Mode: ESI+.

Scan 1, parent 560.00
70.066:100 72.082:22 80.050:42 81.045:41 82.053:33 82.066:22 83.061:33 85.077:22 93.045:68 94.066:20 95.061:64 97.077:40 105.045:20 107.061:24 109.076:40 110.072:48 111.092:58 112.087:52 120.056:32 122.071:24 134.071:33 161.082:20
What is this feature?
Fragments with one fitting formula: 134.071 C7H8N3+, 122.071 C6H8N3+, 120.056 C6H6N3+, 112.087 C5H10N3+, 111.092 C6H11N2+, 110.072 C5H8N3+, 109.076 C6H9N2+, 107.061 C6H7N2+, 105.045 C6H5N2+, 97.077 C5H9N2+, 95.061 C5H7N2+, 94.066 C6H8N+, 93.045 C5H5N2+, 85.077 C4H9N2+, 83.061 C4H7N2+, 82.066 C5H8N+, 81.045 C4H5N2+, 80.050 C5H6N+, 72.082 C4H10N+, 70.066 C4H8N+. Retention time: 54.9 min.

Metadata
MS platform: Q Exactive
Study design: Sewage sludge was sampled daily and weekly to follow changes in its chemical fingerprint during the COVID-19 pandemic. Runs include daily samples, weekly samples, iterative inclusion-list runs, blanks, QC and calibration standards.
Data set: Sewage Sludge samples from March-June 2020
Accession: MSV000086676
